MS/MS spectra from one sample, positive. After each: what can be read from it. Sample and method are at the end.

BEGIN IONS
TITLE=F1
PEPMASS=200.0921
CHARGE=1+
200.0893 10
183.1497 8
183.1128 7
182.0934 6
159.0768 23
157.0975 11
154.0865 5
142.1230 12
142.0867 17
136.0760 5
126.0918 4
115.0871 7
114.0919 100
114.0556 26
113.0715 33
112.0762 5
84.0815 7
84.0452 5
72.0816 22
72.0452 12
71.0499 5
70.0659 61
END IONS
Fragment formulas: 114.0919 C6H12NO+, 114.0556 C5H8NO2+, 72.0816 C4H10N+, 70.0659 C4H8N+. Likely formula C9H13NO4 ([M+H]+, ion C9H14NO4+). Elutes at 1.0 min.

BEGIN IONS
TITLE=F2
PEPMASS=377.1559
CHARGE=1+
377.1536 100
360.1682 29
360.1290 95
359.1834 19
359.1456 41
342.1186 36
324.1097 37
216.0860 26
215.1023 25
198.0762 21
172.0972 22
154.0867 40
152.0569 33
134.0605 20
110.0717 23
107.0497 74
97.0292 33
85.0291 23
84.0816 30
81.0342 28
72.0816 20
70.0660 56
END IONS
Candidate ion formulas, none certain: C14H22N6NaO5+ (score 0.15, explains 90%). Mass differences fit H2O to 359.1456. Low-mass fragments fit 154.0867 C8H12NO2+, 107.0497 C7H7O+, 97.0292 C5H5O2+, 84.0816 C5H10N+, 70.0660 C4H8N+. Commonly read as 84.0816 (lysine or pipecolate immonium), 70.0660 (proline immonium), though other structures fit. Elutes at 1.0 min.

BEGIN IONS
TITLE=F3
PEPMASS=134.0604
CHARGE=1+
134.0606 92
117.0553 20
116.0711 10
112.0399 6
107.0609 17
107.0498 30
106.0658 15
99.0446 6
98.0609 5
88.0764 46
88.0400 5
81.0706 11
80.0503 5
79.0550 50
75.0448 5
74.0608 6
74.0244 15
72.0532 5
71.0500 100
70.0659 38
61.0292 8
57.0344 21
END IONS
Main product ions: 107.0498 C7H7O+, 79.0550 C6H7+, 57.0344 C3H5O+. Composition C8H8NO+; not identified further. Elutes at 1.0 min.

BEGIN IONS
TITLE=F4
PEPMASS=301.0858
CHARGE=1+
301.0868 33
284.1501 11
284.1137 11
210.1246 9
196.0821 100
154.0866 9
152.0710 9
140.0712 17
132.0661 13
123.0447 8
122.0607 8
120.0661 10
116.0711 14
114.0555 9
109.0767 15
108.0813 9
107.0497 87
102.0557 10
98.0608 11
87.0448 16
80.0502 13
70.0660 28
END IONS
Low-mass fragments fit 140.0712 C7H10NO2+, 109.0767 C6H9N2+, 107.0497 C7H7O+, 87.0448 C4H7O2+, 70.0660 C4H8N+. Commonly read as 70.0660 (proline immonium), though other structures fit. Elutes at 1.0 min.

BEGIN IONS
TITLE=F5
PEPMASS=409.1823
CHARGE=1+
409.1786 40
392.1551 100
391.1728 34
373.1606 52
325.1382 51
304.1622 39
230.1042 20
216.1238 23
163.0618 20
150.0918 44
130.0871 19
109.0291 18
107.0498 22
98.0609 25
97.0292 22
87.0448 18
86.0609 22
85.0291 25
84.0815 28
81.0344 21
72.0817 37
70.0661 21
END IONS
Candidate ion formulas, none certain: C15H26N6NaO6+ (score 0.25, explains 90%). Mass differences fit H2O to 391.1728. Low-mass fragments fit 150.0918 C9H12NO+, 98.0609 C5H8NO+, 97.0292 C5H5O2+, 85.0291 C4H5O2+, 84.0815 C5H10N+. Commonly read as 84.0815 (lysine or pipecolate immonium), though other structures fit. Elutes at 1.1 min.

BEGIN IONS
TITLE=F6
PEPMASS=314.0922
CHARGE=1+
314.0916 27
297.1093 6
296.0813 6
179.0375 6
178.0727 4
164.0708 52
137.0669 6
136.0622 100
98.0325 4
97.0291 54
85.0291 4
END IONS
Assigned ions: 179.0375 C6H11O4S+, 164.0708 C9H10NO2+, 136.0622 C5H6N5+, 97.0291 C5H5O2+. [M+H]+ of C11H15N5O4S; best candidate, uncertain: 5'-Deoxy-5'-(methylsulfinyl)adenosine, C[S+]([O-])CC1OC(n2cnc3c(N)ncnc32)C(O)C1O. Likely class: 5'-deoxyribonucleosides. Elutes at 1.1 min.
Structure candidates for C11H15N5O4S [M+H]+, most likely first: 5'-Deoxy-5'-(methylsulfinyl)adenosine, C[S+]([O-])CC1OC(n2cnc3c(N)ncnc32)C(O)C1O, p=0.69; other, p=0.31

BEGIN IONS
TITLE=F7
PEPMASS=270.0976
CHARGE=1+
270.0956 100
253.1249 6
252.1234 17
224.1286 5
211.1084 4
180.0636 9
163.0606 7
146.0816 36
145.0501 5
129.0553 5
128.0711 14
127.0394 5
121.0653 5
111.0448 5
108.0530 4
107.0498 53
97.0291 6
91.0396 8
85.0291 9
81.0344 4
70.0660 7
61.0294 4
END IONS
Low-mass fragments fit 146.0816 C6H12NO3+, 128.0711 C6H10NO2+, 107.0498 C7H7O+, 91.0396 C3H7O3+, 85.0291 C4H5O2+. Elutes at 1.1 min.

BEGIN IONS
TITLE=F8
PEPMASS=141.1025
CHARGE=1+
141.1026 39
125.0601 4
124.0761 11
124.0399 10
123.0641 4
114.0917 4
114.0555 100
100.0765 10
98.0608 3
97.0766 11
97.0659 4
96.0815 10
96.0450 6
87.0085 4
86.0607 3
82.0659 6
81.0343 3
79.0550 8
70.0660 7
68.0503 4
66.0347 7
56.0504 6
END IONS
Peaks explained: 124.0761 C7H10NO+, 97.0766 C5H9N2+. Tentative composition C7H13N2O+. Much of the strong signal is not assigned to this ion. Elutes at 1.1 min.

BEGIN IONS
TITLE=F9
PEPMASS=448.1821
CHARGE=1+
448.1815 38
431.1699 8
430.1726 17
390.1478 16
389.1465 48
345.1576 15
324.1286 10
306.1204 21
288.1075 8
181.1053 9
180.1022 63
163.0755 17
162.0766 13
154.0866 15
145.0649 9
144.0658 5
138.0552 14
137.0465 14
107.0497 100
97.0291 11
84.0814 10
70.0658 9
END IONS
Assigned ions: 389.1465 C17H25O10+, 306.1204 C12H20NO8+, 180.1022 C10H14NO2+, 107.0497 C7H7O+. Likely formula C19H29NO11 ([M+H]+, ion C19H30NO11+). Elutes at 1.2 min.

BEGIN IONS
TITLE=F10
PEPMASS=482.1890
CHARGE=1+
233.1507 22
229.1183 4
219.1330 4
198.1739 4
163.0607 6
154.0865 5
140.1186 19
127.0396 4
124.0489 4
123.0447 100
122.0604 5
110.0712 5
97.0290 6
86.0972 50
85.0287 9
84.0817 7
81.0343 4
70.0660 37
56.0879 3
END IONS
Composition C19H32NO13+; not identified further. Likely class: Organooxygen compounds. A better scan would help confirm this. Elutes at 1.2 min.

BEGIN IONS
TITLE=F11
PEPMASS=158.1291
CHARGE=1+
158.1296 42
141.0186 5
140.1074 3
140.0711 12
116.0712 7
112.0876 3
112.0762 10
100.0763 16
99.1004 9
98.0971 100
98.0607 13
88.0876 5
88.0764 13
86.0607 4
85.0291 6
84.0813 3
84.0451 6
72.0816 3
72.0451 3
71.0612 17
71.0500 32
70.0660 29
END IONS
Main product ions: 98.0971 C6H12N+, 71.0612 C3H7N2+, 71.0500 C4H7O+, 70.0660 C4H8N+. Likely formula C7H15N3O ([M+H]+, ion C7H16N3O+). Elutes at 1.2 min.

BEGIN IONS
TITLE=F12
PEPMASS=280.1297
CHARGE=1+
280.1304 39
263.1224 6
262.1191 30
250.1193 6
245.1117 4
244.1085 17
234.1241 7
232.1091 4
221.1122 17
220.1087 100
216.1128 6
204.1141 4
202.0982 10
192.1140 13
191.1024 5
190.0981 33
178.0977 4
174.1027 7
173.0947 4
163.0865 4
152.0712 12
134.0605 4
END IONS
Assigned ions: 262.1191 C13H16N3O3+, 220.1087 C11H14N3O2+, 190.0981 C10H12N3O+. Likely formula C13H17N3O4 ([M+H]+, ion C13H18N3O4+). Elutes at 1.3 min.

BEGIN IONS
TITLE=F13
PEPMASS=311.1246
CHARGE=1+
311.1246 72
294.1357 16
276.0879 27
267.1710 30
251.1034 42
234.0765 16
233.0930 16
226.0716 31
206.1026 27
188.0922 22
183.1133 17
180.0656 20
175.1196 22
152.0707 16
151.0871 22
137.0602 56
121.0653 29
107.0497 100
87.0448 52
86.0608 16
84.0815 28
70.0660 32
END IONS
Fragments: 251.1034 C12H15N2O4+, 137.0602 C8H9O2+, 107.0497 C7H7O+, 87.0448 C4H7O2+. Likely formula C14H18N2O6 ([M+H]+, ion C14H19N2O6+). Elutes at 1.3 min.

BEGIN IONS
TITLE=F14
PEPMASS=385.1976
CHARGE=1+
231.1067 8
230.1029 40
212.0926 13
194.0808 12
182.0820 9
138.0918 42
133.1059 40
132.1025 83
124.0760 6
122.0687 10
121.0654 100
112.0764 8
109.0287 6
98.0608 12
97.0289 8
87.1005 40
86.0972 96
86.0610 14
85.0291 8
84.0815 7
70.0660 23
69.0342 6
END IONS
Main product ions: 132.1025 C6H14NO2+, 121.0654 C8H9O+, 86.0972 C5H12N+. Tentative composition C18H29N2O7+. Elutes at 1.3 min.

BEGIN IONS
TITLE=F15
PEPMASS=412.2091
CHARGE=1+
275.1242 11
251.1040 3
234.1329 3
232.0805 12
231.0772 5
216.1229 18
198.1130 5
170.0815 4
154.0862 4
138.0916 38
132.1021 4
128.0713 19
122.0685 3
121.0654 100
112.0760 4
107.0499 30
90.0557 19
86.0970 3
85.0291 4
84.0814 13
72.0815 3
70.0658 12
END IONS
Low-mass fragments fit 138.0916 C8H12NO+, 128.0713 C6H10NO2+, 121.0654 C8H9O+, 107.0499 C7H7O+, 90.0557 C3H8NO2+. Elutes at 1.4 min.

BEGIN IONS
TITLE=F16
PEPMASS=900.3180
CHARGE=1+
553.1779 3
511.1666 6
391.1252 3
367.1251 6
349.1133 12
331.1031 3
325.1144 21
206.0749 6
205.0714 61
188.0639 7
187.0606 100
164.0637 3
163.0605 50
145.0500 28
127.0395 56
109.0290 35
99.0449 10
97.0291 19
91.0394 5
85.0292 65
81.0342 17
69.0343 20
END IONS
Low-mass fragments fit 145.0500 C6H9O4+, 127.0395 C6H7O3+, 109.0290 C6H5O2+, 85.0292 C4H5O2+, 69.0343 C4H5O+. Elutes at 1.4 min.

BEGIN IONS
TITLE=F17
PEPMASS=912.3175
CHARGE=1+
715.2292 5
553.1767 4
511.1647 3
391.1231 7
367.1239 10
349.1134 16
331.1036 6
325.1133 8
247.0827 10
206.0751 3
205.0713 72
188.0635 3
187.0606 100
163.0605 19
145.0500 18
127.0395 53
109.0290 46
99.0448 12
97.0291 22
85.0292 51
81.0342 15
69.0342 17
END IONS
Low-mass fragments fit 145.0500 C6H9O4+, 127.0395 C6H7O3+, 109.0290 C6H5O2+, 97.0291 C5H5O2+, 85.0292 C4H5O2+. Elutes at 1.4 min.

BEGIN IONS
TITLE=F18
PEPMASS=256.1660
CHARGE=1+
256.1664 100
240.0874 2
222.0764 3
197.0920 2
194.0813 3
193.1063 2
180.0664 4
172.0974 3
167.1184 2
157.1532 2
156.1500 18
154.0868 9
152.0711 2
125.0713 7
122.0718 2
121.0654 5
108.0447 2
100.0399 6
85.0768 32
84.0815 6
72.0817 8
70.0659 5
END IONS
Tentative composition C12H22N3O3+. This spectrum alone may not be enough to confirm it. Elutes at 1.4 min.

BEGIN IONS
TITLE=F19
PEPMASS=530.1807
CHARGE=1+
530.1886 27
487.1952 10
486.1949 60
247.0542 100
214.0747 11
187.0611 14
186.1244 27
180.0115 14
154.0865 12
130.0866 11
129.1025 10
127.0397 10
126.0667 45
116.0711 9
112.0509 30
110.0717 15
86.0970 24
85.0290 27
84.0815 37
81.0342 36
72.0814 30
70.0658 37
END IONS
Low-mass fragments fit 126.0667 C5H8N3O+, 112.0509 C4H6N3O+, 84.0815 C5H10N+, 81.0342 C5H5O+, 70.0658 C4H8N+. Commonly read as 84.0815 (lysine or pipecolate immonium), 70.0658 (proline immonium), though other structures fit. Elutes at 1.4 min.

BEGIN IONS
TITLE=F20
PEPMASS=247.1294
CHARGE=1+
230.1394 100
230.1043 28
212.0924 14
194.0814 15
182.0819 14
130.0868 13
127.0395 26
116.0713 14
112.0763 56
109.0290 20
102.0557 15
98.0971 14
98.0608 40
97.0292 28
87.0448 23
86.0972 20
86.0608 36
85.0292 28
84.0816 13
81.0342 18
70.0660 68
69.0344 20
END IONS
Tentative composition C10H19N2O5+. Elutes at 1.5 min.

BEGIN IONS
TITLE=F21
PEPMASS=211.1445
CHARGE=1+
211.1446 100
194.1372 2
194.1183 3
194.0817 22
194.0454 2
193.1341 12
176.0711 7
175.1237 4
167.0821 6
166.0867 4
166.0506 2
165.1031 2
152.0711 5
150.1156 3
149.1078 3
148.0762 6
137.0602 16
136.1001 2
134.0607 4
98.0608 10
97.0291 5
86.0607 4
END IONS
Tentative composition C11H19N2O2+. Elutes at 1.5 min.

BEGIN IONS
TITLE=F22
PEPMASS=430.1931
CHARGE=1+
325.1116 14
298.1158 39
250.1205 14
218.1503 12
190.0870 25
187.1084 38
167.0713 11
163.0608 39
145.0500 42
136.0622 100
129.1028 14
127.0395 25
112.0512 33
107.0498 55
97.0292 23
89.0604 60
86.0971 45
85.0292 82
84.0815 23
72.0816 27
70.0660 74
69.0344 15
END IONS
Fragments: 107.0498 C7H7O+, 89.0604 C4H9O2+, 85.0292 C4H5O2+. Composition C16H32NO12+; not identified further. Elutes at 1.5 min.

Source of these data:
Sample origin: Cyrtopodium glutiniferum
Instrument: Q Exactive Plus
Preparation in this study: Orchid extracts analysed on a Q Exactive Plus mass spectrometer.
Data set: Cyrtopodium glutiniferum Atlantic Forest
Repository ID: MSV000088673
